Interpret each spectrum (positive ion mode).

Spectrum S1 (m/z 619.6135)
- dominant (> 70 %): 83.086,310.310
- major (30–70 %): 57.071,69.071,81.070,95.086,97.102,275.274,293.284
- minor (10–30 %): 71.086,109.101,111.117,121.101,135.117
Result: Ion formula C40H79N2O2+; adduct and structure open. Confidence 0.95. Eluted at 13.1 min.
Peaks: 293.284 C20H37O+; 275.274 C20H35+; 135.117 C10H15+; 121.101 C9H13+; 111.117 C8H15+; 109.101 C8H13+; 97.102 C7H13+; 95.086 C7H11+; 83.086 C6H11+; 81.070 C6H9+; 71.086 C5H11+; 69.071 C5H9+; 57.071 C4H9+

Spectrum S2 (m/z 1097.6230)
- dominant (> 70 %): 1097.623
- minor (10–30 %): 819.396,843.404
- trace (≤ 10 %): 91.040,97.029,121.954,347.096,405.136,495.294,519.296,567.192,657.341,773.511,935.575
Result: Neutral losses: C6H10O5 to 935.575. By mass alone: 97.029 C5H5O2+, 91.040 C3H7O3+. Eluted at 13.1 min.

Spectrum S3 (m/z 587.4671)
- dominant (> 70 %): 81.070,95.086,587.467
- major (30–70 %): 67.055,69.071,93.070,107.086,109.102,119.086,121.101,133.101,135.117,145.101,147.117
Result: Best ion formula, uncertain: C37H63O5+. Eluted at 13.1 min.
Peaks: 587.467 C37H63O5+ (precursor); 147.117 C11H15+; 145.101 C11H13+; 135.117 C10H15+; 133.101 C10H13+; 121.101 C9H13+; 119.086 C9H11+; 109.102 C8H13+; 107.086 C8H11+; 95.086 C7H11+; 93.070 C7H9+; 81.070 C6H9+; 69.071 C5H9+; 67.055 C5H7+

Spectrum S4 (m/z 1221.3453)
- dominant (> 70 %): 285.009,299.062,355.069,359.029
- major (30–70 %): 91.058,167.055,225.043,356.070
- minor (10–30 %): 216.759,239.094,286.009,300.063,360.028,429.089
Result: Reads as siloxane background ion. Confidence 0.95. Eluted at 13.1 min.

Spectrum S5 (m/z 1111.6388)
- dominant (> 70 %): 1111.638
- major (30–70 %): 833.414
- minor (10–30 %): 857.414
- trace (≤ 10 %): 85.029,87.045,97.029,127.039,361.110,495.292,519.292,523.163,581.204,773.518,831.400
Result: By mass alone: 127.039 C6H7O3+, 97.029 C5H5O2+, 87.045 C4H7O2+, 85.029 C4H5O2+. Eluted at 13.2 min.

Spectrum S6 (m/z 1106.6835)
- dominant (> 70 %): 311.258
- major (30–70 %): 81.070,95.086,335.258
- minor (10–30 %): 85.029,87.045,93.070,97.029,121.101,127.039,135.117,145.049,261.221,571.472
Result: By mass alone: 135.117 C10H15+, 127.039 C6H7O3+, 121.101 C9H13+, 97.029 C5H5O2+, 95.086 C7H11+, 93.070 C7H9+, 87.045 C4H7O2+, 85.029 C4H5O2+, 81.070 C6H9+. Eluted at 13.2 min.

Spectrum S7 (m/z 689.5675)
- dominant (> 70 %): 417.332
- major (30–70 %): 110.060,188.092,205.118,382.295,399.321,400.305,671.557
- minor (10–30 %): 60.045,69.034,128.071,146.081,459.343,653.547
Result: Ion C38H77N2O8+, likely [M+H]+ of C38H76N2O8; structure open. Eluted at 13.3 min.

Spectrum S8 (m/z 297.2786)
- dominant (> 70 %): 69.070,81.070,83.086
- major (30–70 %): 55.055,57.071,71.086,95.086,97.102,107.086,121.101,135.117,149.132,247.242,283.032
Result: Tentatively the lipid FA 18:1 methyl ester (C19H36O2, [M+H]+). Confidence 0.63. Eluted at 13.3 min.
Peaks: 247.242 C18H31+; 149.132 C11H17+; 135.117 C10H15+; 121.101 C9H13+; 107.086 C8H11+; 97.102 C7H13+; 95.086 C7H11+; 83.086 C6H11+; 81.070 C6H9+; 71.086 C5H11+; 69.070 C5H9+; 57.071 C4H9+; 55.055 C4H7+

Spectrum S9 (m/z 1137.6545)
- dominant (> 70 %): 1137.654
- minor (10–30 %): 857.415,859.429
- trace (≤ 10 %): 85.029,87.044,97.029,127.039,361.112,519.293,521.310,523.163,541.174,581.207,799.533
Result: By mass alone: 127.039 C6H7O3+, 97.029 C5H5O2+, 87.044 C4H7O2+, 85.029 C4H5O2+. Eluted at 13.4 min.

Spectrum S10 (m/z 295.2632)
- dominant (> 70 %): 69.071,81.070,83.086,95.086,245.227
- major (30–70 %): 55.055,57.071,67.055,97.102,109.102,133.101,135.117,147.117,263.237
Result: Tentatively the lipid FA 18:1;O methyl ester (C19H36O3, [M+H-H2O]+). Confidence 0.66. Eluted at 13.4 min.
Peaks: 263.237 C18H31O+; 245.227 C18H29+; 147.117 C11H15+; 135.117 C10H15+; 133.101 C10H13+; 109.102 C8H13+; 97.102 C7H13+; 95.086 C7H11+; 83.086 C6H11+; 81.070 C6H9+; 69.071 C5H9+; 67.055 C5H7+; 57.071 C4H9+; 55.055 C4H7+

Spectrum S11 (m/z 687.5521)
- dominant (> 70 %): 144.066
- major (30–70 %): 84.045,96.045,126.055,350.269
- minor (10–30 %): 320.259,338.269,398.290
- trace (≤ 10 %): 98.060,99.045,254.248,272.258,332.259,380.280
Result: Ion C38H75N2O8+, likely [M+H]+ of C38H74N2O8; structure open. Confidence 0.82. Eluted at 13.4 min.
Peaks: 332.259 C21H34NO2+; 320.259 C20H34NO2+; 254.248 C16H32NO+; 144.066 C6H10NO3+; 126.055 C6H8NO2+; 99.045 C5H7O2+; 98.060 C5H8NO+; 96.045 C5H6NO+; 84.045 C4H6NO+
Candidates for C38H74N2O8 [M+H]+, with the chance of each: CC(C)CCCCCCCCCCC(O)CC(=O)NC1C(O)OC(CO)C(O)C1NC(=O)CC(O)CCCCCCCCCCC(C)C (in silico) 6%; CCCCCCCCCCCCCC(O)CC(=O)NC1C(O)OC(CO)C(O)C1NC(=O)CC(O)CCCCCCCCCCCCC (in silico) 5%; none of these 89%

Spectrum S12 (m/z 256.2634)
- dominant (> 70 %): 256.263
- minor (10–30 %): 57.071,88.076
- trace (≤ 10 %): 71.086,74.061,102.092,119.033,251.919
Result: [M+H]+ of C16H33NO; probably Palmitamide, CCCCCCCCCCCCCCCC(N)=O or a near isomer. Confidence 0.84. Eluted at 13.4 min.
Peaks: 256.263 C16H34NO+ (precursor); 102.092 C5H12NO+; 88.076 C4H10NO+; 74.061 C3H8NO+; 71.086 C5H11+; 57.071 C4H9+
Candidates for C16H33NO [M+H]+, with the chance of each: Palmitamide, CCCCCCCCCCCCCCCC(N)=O 84%; none of these 16%

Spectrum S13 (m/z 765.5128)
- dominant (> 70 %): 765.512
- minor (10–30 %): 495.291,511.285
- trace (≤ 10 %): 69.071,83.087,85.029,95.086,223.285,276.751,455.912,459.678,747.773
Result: By mass alone: 95.086 C7H11+, 69.071 C5H9+. Eluted at 13.5 min.

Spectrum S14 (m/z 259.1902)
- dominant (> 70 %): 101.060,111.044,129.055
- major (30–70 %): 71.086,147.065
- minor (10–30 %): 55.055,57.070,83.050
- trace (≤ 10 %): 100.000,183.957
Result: [M+H]+ of C14H26O4; probably Mono(2-ethylhexyl) adipate, CCCCC(CC)COC(=O)CCCCC(=O)O or a near isomer. Likely class: Fatty Acyls. Confidence 0.83. Eluted at 13.6 min.
Peaks: 147.065 C6H11O4+; 129.055 C6H9O3+; 111.044 C6H7O2+; 101.060 C5H9O2+; 83.050 C5H7O+; 71.086 C5H11+; 57.070 C4H9+; 55.055 C4H7+
Candidates for C14H26O4 [M+H]+, with the chance of each: Mono(2-ethylhexyl) adipate, CCCCC(CC)COC(=O)CCCCC(=O)O 40%; Diisobutyl adipate, CC(C)COC(=O)CCCCC(=O)OCC(C)C 4%; none of these 56%

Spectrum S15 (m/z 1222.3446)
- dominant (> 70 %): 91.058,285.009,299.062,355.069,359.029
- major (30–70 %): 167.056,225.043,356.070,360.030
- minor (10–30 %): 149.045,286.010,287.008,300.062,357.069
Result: Reads as siloxane background ion. Confidence 0.95. Eluted at 13.6 min.

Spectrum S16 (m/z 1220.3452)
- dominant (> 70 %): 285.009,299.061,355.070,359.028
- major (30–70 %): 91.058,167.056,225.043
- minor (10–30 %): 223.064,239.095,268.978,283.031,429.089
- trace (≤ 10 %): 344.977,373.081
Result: Reads as siloxane background ion. Confidence 0.95. Eluted at 13.7 min.

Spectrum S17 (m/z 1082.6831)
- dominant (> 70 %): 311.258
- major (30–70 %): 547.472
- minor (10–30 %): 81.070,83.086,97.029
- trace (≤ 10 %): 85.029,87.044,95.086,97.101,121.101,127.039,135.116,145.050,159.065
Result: By mass alone: 127.039 C6H7O3+, 121.101 C9H13+, 97.101 C7H13+, 97.029 C5H5O2+, 95.086 C7H11+, 87.044 C4H7O2+, 85.029 C4H5O2+, 83.086 C6H11+, 81.070 C6H9+. Eluted at 13.7 min.

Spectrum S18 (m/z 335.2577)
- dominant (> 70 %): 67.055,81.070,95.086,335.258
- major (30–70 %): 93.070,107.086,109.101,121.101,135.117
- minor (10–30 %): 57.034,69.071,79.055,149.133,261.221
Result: Tentatively the lipid MG 18:3 (C21H36O4, [M+H-H2O]+). Confidence 0.59. Eluted at 13.7 min.
Peaks: 335.258 C21H35O3+ (precursor); 149.133 C11H17+; 135.117 C10H15+; 121.101 C9H13+; 109.101 C8H13+; 107.086 C8H11+; 95.086 C7H11+; 93.070 C7H9+; 81.070 C6H9+; 79.055 C6H7+; 69.071 C5H9+; 67.055 C5H7+; 57.034 C3H5O+

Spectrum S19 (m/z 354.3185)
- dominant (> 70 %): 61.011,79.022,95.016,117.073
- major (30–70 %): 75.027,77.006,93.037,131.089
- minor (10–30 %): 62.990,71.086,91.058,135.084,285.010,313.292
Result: By mass alone: 71.086 C5H11+. Eluted at 13.7 min.

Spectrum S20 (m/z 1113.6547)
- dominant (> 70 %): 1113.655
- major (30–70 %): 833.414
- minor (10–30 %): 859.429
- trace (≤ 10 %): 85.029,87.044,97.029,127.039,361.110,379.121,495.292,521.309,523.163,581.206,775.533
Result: By mass alone: 97.029 C5H5O2+, 87.044 C4H7O2+, 85.029 C4H5O2+. Eluted at 13.8 min.

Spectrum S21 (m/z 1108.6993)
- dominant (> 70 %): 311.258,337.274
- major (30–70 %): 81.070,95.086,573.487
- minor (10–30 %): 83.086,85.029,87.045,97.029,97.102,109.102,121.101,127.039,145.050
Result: By mass alone: 145.050 C6H9O4+, 127.039 C6H7O3+, 121.101 C9H13+, 109.102 C8H13+, 97.102 C7H13+, 97.029 C5H5O2+, 95.086 C7H11+, 87.045 C4H7O2+, 85.029 C4H5O2+, 83.086 C6H11+, 81.070 C6H9+. Eluted at 13.8 min.

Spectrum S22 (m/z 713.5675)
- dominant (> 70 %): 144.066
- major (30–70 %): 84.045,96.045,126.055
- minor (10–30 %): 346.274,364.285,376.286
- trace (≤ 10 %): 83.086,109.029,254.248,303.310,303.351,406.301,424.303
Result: By mass alone: 144.066 C6H10NO3+, 126.055 C6H8NO2+, 109.029 C6H5O2+, 96.045 C5H6NO+, 84.045 C4H6NO+, 83.086 C6H11+. Possible markers: 84.045 (glutamate or glutamine fragment). Formula candidates: C40H77N2O8+ (79% of fragment height). Eluted at 13.8 min.

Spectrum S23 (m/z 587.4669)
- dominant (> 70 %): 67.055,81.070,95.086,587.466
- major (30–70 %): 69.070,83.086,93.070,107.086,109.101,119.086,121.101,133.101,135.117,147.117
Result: Best ion formula, uncertain: C37H63O5+. Eluted at 14.0 min.
Peaks: 587.466 C37H63O5+ (precursor); 147.117 C11H15+; 135.117 C10H15+; 133.101 C10H13+; 121.101 C9H13+; 119.086 C9H11+; 109.101 C8H13+; 107.086 C8H11+; 95.086 C7H11+; 93.070 C7H9+; 83.086 C6H11+; 81.070 C6H9+; 69.070 C5H9+; 67.055 C5H7+

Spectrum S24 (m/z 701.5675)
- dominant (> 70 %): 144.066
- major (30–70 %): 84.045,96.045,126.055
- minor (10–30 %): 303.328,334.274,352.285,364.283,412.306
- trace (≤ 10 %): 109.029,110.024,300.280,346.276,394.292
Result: By mass alone: 144.066 C6H10NO3+, 126.055 C6H8NO2+, 110.024 C5H4NO2+, 109.029 C6H5O2+, 96.045 C5H6NO+, 84.045 C4H6NO+. Possible markers: 84.045 (glutamate or glutamine fragment). Eluted at 14.0 min.

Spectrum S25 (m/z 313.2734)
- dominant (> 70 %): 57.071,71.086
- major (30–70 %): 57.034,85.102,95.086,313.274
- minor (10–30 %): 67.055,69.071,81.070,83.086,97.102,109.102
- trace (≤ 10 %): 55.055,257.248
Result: Likely the lipid MG 16:0 (C19H38O4, [M+H-H2O]+). Confidence 0.84. Eluted at 14.0 min.
Peaks: 313.274 C19H37O3+ (precursor); 257.248 C16H33O2+; 109.102 C8H13+; 97.102 C7H13+; 95.086 C7H11+; 85.102 C6H13+; 83.086 C6H11+; 81.070 C6H9+; 71.086 C5H11+; 69.071 C5H9+; 67.055 C5H7+; 57.071 C4H9+; 57.034 C3H5O+; 55.055 C4H7+

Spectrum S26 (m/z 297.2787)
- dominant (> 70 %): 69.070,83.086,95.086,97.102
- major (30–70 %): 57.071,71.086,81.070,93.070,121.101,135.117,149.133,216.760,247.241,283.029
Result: Tentatively the lipid FA 18:1 methyl ester (C19H36O2, [M+H]+). Confidence 0.64. Eluted at 14.1 min.
Peaks: 149.133 C11H17+; 135.117 C10H15+; 121.101 C9H13+; 97.102 C7H13+; 95.086 C7H11+; 93.070 C7H9+; 83.086 C6H11+; 81.070 C6H9+; 71.086 C5H11+; 69.070 C5H9+; 57.071 C4H9+

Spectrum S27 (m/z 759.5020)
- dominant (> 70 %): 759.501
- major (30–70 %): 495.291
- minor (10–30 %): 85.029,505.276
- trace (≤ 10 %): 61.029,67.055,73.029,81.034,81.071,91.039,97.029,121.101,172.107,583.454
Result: By mass alone: 121.101 C9H13+, 97.029 C5H5O2+, 91.039 C3H7O3+, 85.029 C4H5O2+, 81.071 C6H9+, 81.034 C5H5O+, 73.029 C3H5O2+, 67.055 C5H7+, 61.029 C2H5O2+. Eluted at 14.3 min.

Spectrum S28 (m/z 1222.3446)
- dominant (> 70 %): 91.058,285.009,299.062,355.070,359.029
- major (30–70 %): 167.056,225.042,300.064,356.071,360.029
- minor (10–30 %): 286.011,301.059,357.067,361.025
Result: Reads as siloxane background ion. Confidence 0.95. Eluted at 14.3 min.

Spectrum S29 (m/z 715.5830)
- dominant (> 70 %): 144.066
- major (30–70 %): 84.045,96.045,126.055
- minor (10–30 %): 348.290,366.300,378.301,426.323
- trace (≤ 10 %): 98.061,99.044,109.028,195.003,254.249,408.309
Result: Formula candidates: C40H79N2O8+ (85% of fragment height). Assuming C40H79N2O8+: peaks explained: 426.323 C24H44NO5+, 378.301 C23H40NO3+, 348.290 C22H38NO2+, 254.249 C16H32NO+, 144.066 C6H10NO3+, 126.055 C6H8NO2+, 109.028 C6H5O2+, 99.044 C5H7O2+, 98.061 C5H8NO+, 96.045 C5H6NO+, 84.045 C4H6NO+. Eluted at 14.3 min.

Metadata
Organism: Trichormus variabilis ATCC 29413
MS platform: Q Exactive HF
Method: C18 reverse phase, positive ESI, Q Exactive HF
Project: Native metabolomics cyanobacteria protease screen
